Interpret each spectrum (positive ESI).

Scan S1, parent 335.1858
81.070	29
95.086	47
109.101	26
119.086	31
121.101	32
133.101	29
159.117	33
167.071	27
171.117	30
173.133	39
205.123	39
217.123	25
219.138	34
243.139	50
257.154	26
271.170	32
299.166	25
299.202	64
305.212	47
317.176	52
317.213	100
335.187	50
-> The ion is C19H27O5+. Estimated probability 1.00. Elutes at 472 s.
Assigned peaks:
  81.070 C6H9+
  95.086 C7H11+
  109.101 C8H13+
  119.086 C9H11+
  121.101 C9H13+
  133.101 C10H13+
  159.117 C12H15+
  167.071 C9H11O3+
  171.117 C13H15+
  173.133 C13H17+
  205.123 C13H17O2+
  217.123 C14H17O2+
  219.138 C14H19O2+
  243.139 C16H19O2+ (C3H8O3 lost)
  257.154 C17H21O2+ (C2H6O3 lost)
  271.170 C18H23O2+ (CH2O2 + H2O lost)
  299.166 C19H23O3+ (2 H2O lost)
  317.176 C19H25O4+ (H2O lost)
  335.187 precursor

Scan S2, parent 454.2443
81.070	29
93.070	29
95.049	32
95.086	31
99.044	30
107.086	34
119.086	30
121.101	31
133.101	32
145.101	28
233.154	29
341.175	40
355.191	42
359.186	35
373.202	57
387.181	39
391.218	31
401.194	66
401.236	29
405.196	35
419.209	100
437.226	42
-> The ion is C23H36NO8+. Estimated probability 0.99. Elutes at 472 s.
Assigned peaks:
  81.070 C6H9+
  93.070 C7H9+
  95.049 C6H7O+
  95.086 C7H11+
  99.044 C5H7O2+
  107.086 C8H11+
  119.086 C9H11+
  121.101 C9H13+
  133.101 C10H13+
  145.101 C11H13+
  233.154 C15H21O2+
  341.175 C21H25O4+
  355.191 C22H27O4+ (CH9NO4 lost)
  359.186 C21H27O5+ (C2H9NO3 lost)
  373.202 C22H29O5+ (CH7NO3 lost)
  387.181 C22H27O6+ (CH9NO2 lost)

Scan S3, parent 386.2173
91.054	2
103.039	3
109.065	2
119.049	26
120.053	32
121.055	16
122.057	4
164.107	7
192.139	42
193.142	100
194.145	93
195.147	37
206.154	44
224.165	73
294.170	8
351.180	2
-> The ion is C19H32NO7+. This scan alone may not settle the call. Elutes at 474 s.

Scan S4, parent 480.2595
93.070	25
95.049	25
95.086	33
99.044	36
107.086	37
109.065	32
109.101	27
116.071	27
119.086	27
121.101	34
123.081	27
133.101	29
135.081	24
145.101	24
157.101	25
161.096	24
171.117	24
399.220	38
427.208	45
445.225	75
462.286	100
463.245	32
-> The ion is C25H38NO8+. Estimated probability 0.92. Elutes at 490 s.
Assigned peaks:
  93.070 C7H9+
  95.049 C6H7O+
  95.086 C7H11+
  99.044 C5H7O2+
  107.086 C8H11+
  109.065 C7H9O+
  109.101 C8H13+
  119.086 C9H11+
  121.101 C9H13+
  123.081 C8H11O+
  133.101 C10H13+
  135.081 C9H11O+
  145.101 C11H13+
  157.101 C12H13+
  161.096 C11H13O+
  171.117 C13H15+

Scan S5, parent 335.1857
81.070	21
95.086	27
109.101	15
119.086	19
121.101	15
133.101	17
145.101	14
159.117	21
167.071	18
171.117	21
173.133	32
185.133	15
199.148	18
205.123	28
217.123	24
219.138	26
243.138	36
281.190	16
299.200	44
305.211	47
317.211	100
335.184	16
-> The ion is C19H27O5+. This scan alone may not settle the call. Estimated probability 0.97. Elutes at 493 s.
Assigned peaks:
  81.070 C6H9+
  95.086 C7H11+
  109.101 C8H13+
  119.086 C9H11+
  121.101 C9H13+
  133.101 C10H13+
  145.101 C11H13+
  159.117 C12H15+
  167.071 C9H11O3+
  171.117 C13H15+
  173.133 C13H17+
  185.133 C14H17+
  199.148 C15H19+
  205.123 C13H17O2+
  217.123 C14H17O2+
  219.138 C14H19O2+
  243.138 C16H19O2+ (C3H8O3 lost)
  335.184 precursor

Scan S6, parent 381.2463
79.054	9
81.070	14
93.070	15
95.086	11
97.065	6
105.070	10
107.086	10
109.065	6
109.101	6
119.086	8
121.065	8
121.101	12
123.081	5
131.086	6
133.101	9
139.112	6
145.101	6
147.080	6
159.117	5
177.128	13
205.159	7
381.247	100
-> Tentative formulas, best first: C22H37O3S+ (100% of fragment height). Assuming C22H37O3S+: assigned ions: 205.159 C14H21O+, 177.128 C12H17O+, 159.117 C12H15+, 147.080 C10H11O+, 145.101 C11H13+, 139.112 C9H15O+, 133.101 C10H13+, 131.086 C10H11+, 123.081 C8H11O+, 121.101 C9H13+, 121.065 C8H9O+, 119.086 C9H11+, 109.101 C8H13+, 109.065 C7H9O+, 107.086 C8H11+, 105.070 C8H9+, 97.065 C6H9O+, 95.086 C7H11+, 93.070 C7H9+, 81.070 C6H9+, 79.054 C6H7+. Elutes at 496 s.

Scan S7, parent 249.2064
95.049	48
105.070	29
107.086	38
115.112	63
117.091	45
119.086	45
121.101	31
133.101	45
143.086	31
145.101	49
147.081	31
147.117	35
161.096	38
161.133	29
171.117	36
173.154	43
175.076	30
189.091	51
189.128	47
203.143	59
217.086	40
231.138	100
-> Best ion formula, uncertain: C13H29O4+. This scan alone may not settle the call. Elutes at 501 s.

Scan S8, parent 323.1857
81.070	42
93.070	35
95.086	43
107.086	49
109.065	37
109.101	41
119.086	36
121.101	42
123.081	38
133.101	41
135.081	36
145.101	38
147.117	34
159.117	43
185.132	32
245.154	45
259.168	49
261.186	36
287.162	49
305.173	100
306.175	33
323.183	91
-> Fragments with one fitting formula: 159.117 C12H15+, 147.117 C11H15+, 145.101 C11H13+, 135.081 C9H11O+, 133.101 C10H13+, 123.081 C8H11O+, 121.101 C9H13+, 119.086 C9H11+, 109.101 C8H13+, 109.065 C7H9O+, 107.086 C8H11+, 95.086 C7H11+, 93.070 C7H9+, 81.070 C6H9+. Elutes at 507 s.

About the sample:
Source given for the study: environmental samples
Mass spectrometer: Q Exactive
Study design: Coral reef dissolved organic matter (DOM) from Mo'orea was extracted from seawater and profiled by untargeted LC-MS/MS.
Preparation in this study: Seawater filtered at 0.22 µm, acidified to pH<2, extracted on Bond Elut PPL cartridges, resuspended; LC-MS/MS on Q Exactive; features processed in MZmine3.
Setting: coral reef, Mo'orea
Method: Q Exactive LC-MS/MS, PPL extract
Material: seawater DOM (PPL extract)
Title: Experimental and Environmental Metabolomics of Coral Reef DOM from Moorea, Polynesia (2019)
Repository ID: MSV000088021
